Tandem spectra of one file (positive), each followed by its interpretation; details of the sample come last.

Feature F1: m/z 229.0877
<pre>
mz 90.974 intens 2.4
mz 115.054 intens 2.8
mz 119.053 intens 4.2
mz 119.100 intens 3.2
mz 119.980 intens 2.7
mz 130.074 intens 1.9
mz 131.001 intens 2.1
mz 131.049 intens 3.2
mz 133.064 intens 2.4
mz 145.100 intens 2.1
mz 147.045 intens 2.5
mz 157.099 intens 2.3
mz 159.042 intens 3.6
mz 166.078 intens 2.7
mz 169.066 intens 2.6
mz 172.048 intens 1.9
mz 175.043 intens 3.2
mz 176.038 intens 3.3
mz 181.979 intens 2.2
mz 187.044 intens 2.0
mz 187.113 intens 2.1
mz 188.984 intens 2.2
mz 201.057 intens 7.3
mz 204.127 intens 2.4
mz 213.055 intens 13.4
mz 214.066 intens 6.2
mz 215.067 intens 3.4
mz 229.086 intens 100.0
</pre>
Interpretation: Best ion formula, uncertain: C14H13O3+. Retention 664 s.

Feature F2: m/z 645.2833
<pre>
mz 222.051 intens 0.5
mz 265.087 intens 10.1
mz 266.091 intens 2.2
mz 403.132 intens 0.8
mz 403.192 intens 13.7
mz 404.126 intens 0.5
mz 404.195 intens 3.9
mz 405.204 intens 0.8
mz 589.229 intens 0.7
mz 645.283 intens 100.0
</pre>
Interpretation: C39H42NaO7+; most likely C39H42O7 as [M+Na]+. No structure assigned. This ion alone may not settle the call. Confidence 0.78. Retention 665 s.
Assigned peaks: 265.087: C17H13O3+ | 403.192: C26H27O4+ | 645.283: C39H42NaO7+ (precursor)

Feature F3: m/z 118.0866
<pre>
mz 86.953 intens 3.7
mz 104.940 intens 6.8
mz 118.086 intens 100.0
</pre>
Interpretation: Composition C5H12NO2+; not identified further. A better scan would help confirm this. Retention 665 s.

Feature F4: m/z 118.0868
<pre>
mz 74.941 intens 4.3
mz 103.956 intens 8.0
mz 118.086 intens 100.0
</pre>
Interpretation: Best ion formula, uncertain: C5H12NO2+. Retention 666 s.

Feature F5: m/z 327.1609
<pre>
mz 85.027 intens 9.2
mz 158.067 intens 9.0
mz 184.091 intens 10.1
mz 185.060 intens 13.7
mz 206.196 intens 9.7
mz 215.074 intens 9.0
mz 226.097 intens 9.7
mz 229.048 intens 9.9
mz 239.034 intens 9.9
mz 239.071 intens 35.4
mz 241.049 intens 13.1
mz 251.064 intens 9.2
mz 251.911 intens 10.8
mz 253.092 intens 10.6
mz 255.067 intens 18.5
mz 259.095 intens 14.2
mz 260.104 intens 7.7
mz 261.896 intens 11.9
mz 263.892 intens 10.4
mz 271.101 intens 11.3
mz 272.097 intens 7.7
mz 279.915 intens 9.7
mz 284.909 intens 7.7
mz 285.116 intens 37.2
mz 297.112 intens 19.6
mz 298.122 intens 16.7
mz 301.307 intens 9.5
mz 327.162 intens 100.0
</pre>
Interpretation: Best ion formula, uncertain: C20H23O4+. A better scan would help confirm this. Retention 668 s.

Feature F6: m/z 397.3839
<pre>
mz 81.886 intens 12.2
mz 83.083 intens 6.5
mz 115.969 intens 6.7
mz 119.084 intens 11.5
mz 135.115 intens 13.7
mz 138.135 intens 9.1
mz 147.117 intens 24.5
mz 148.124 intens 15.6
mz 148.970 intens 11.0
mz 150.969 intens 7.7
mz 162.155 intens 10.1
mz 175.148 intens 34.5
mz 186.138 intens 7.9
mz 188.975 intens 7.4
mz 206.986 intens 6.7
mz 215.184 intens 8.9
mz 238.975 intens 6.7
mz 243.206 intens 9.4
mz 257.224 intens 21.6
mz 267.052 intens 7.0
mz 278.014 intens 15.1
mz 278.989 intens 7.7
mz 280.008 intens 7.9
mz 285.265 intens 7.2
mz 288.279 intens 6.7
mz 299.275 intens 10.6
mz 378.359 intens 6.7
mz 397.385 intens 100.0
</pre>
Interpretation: Best ion formula, uncertain: C29H49+. A better scan would help confirm this. Retention 669 s.

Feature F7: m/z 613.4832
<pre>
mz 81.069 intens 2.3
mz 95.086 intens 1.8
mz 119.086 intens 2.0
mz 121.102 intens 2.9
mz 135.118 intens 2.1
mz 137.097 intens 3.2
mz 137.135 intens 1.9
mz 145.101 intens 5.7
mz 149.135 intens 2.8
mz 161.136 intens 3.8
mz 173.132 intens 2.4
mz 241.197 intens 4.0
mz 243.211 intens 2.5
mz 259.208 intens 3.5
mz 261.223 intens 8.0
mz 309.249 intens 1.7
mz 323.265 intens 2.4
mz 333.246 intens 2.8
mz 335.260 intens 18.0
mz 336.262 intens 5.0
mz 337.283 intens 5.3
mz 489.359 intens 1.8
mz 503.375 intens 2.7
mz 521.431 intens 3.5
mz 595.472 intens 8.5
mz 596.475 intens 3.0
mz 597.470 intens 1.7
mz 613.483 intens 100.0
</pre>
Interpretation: C39H65O5+; most likely C39H64O5 as [M+H]+. No structure assigned. Class: Glycerolipids. Confidence 0.94. Retention 671 s.
Assigned peaks: 81.069: C6H9+ | 95.086: C7H11+ | 119.086: C9H11+ | 121.102: C9H13+ | 135.118: C10H15+ | 137.097: C9H13O+ | 145.101: C11H13+ | 173.132: C13H17+ | 243.211: C18H27+ | 335.260: C21H35O3+ | 489.359: C30H49O5+ | 503.375: C31H51O5+ | 521.431: C36H57O2+ loss of C3H8O3 | 595.472: C39H63O4+ loss of H2O | 613.483: C39H65O5+ (precursor)

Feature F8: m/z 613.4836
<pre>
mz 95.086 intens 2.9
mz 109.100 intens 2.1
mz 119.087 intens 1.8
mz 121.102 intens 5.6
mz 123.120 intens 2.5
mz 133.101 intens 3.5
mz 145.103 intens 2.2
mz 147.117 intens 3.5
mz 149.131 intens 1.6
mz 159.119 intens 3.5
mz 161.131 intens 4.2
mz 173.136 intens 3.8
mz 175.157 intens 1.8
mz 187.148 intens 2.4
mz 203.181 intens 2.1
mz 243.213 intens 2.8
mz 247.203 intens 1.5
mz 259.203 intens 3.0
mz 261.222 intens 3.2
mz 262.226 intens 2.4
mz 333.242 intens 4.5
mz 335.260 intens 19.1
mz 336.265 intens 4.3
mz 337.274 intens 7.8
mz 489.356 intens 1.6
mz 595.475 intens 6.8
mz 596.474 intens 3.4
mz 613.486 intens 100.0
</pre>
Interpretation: C39H65O5+; most likely C39H64O5 as [M+H]+. No structure assigned. Class: Glycerolipids. A better scan would help confirm this. Confidence 0.91. Retention 672 s.
Assigned peaks: 95.086: C7H11+ | 109.100: C8H13+ | 121.102: C9H13+ | 133.101: C10H13+ | 147.117: C11H15+ | 149.131: C11H17+ | 161.131: C12H17+ | 187.148: C14H19+ | 247.203: C17H27O+ | 259.203: C18H27O+ | 261.222: C18H29O+ | 333.242: C21H33O3+ | 335.260: C21H35O3+ | 337.274: C21H37O3+ | 489.356: C30H49O5+ | 595.475: C39H63O4+ loss of H2O | 613.486: C39H65O5+ (precursor)

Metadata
Organism or sample type: Citrus sinensis
Instrument: maXis 4G
Preparation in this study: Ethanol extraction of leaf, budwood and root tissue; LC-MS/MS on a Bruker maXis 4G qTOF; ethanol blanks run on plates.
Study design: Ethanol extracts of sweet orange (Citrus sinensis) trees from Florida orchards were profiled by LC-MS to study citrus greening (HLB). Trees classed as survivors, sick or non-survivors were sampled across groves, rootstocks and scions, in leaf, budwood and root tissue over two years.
Genotype: rootstock Swingle
Extract: ethanol
Disease rating: 1
Health: Survivor
Setting: orchard grove
Strain: Hamlin scion
Material: Roots
Title: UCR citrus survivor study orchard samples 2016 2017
